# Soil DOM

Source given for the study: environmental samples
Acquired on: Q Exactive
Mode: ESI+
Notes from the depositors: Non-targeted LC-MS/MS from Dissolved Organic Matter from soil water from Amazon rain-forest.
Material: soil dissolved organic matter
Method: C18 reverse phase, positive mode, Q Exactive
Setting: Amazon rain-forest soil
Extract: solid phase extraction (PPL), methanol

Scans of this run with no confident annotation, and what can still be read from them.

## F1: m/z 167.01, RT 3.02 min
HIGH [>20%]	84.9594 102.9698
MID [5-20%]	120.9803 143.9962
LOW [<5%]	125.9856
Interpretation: Reads as calcium adduct ion (CaC3H8N2O2Na+). Confidence 0.86.

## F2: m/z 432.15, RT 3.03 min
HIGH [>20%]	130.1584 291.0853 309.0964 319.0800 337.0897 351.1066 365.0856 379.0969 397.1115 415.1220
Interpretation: By mass alone: 130.1584 C8H20N+.

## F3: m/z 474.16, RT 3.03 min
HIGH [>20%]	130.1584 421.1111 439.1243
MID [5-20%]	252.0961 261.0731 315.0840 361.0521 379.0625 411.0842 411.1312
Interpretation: By mass alone: 130.1584 C8H20N+.

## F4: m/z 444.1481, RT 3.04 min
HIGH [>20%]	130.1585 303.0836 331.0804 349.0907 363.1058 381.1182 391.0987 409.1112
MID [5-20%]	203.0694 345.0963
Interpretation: By mass alone: 130.1585 C8H20N+.

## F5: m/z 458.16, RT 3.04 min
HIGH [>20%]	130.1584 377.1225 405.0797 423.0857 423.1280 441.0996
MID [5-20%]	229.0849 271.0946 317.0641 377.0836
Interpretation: By mass alone: 130.1584 C8H20N+.

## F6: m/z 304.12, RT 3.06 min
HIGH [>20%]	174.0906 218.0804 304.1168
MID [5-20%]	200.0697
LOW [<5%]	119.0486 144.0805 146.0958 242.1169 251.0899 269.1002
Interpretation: By mass alone: 144.0805 C10H10N+.

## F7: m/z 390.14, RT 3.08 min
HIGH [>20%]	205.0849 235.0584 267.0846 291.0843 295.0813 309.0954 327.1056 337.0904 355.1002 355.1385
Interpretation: Likely metal adduct ion. Confidence 0.52.

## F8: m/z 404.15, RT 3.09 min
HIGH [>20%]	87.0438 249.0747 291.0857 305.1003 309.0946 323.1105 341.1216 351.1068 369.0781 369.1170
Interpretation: By mass alone: 87.0438 C4H7O2+.

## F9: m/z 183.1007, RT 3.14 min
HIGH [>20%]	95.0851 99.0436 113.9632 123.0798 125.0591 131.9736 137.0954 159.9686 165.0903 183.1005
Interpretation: By mass alone: 137.0954 C9H13O+, 125.0591 C7H9O2+, 123.0798 C8H11O+, 99.0436 C5H7O2+, 95.0851 C7H11+.

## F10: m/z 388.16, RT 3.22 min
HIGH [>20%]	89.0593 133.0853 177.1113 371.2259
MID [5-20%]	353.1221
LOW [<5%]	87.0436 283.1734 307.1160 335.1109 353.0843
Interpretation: By mass alone: 133.0853 C6H13O3+, 89.0593 C4H9O2+.

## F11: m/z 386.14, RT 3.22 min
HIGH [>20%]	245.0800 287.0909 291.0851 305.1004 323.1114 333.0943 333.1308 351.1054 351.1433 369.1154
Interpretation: Unassigned.

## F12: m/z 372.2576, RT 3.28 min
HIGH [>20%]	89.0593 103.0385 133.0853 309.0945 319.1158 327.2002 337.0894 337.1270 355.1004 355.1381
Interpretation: By mass alone: 133.0853 C6H13O3+, 103.0385 C4H7O3+, 89.0593 C4H9O2+.

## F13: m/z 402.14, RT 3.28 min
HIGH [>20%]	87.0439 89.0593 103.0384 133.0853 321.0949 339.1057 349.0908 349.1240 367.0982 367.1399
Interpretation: By mass alone: 133.0853 C6H13O3+, 103.0384 C4H7O3+, 89.0593 C4H9O2+, 87.0439 C4H7O2+.

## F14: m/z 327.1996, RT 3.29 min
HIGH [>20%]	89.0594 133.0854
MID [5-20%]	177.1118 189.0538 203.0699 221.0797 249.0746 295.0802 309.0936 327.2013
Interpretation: By mass alone: 133.0854 C6H13O3+, 89.0594 C4H9O2+.

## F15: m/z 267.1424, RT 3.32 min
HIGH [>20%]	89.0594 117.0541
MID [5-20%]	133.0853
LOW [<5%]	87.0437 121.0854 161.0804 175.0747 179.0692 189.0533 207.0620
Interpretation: By mass alone: 133.0853 C6H13O3+, 117.0541 C5H9O3+, 89.0594 C4H9O2+.

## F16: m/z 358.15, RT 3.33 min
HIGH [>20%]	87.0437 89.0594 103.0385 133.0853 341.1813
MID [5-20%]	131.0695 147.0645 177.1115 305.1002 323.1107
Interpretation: By mass alone: 147.0645 C6H11O4+, 133.0853 C6H13O3+, 131.0695 C6H11O3+, 103.0385 C4H7O3+, 89.0594 C4H9O2+, 87.0437 C4H7O2+.

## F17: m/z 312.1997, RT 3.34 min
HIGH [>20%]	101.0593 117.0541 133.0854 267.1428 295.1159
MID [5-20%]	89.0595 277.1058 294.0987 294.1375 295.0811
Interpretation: By mass alone: 133.0854 C6H13O3+, 101.0593 C5H9O2+, 89.0595 C4H9O2+.

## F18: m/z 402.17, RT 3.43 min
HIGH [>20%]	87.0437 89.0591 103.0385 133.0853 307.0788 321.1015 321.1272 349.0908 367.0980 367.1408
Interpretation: By mass alone: 133.0853 C6H13O3+, 103.0385 C4H7O3+, 89.0591 C4H9O2+, 87.0437 C4H7O2+.

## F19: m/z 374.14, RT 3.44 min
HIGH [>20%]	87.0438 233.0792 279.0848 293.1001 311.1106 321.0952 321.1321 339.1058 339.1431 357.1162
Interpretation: By mass alone: 87.0438 C4H7O2+.

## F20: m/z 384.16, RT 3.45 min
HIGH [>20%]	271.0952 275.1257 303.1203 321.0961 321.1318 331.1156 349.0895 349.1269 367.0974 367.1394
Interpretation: Unassigned.

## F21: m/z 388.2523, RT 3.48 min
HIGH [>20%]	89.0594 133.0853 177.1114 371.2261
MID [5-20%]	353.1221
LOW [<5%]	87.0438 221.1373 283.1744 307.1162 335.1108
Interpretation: By mass alone: 133.0853 C6H13O3+, 89.0594 C4H9O2+.

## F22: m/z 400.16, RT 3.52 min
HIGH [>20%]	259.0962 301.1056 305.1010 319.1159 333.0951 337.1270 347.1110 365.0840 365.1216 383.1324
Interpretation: No annotation.

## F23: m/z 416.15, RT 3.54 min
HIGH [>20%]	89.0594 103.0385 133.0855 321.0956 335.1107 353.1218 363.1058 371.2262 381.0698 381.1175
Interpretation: By mass alone: 133.0855 C6H13O3+, 103.0385 C4H7O3+, 89.0594 C4H9O2+.

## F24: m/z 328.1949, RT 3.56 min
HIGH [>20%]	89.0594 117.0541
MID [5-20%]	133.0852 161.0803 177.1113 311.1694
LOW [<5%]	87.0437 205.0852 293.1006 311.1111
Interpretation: By mass alone: 133.0852 C6H13O3+, 117.0541 C5H9O3+, 89.0594 C4H9O2+.

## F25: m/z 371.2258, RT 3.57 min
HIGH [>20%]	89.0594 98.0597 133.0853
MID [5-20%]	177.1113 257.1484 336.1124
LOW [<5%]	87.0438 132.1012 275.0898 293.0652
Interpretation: By mass alone: 133.0853 C6H13O3+, 98.0597 C5H8NO+, 89.0594 C4H9O2+.

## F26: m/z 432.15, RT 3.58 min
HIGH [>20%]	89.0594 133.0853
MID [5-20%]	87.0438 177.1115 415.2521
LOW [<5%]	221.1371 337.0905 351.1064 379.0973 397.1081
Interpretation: By mass alone: 133.0853 C6H13O3+, 89.0594 C4H9O2+, 87.0438 C4H7O2+.

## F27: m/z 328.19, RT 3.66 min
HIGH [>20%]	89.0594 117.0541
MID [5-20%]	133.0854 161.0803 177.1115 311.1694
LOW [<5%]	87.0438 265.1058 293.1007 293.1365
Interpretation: By mass alone: 133.0854 C6H13O3+, 117.0541 C5H9O3+, 89.0594 C4H9O2+.

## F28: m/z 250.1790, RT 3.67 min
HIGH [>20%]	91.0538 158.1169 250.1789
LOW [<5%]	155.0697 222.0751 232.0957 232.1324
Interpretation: By mass alone: 158.1169 C8H16NO2+, 91.0538 C7H7+.

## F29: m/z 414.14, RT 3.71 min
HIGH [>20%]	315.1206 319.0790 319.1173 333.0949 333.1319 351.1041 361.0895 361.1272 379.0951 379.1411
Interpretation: Likely metal adduct ion. Confidence 0.65.

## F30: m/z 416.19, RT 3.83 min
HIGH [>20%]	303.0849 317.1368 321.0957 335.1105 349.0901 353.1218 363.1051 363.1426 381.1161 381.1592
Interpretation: Likely metal adduct ion. Confidence 0.86.
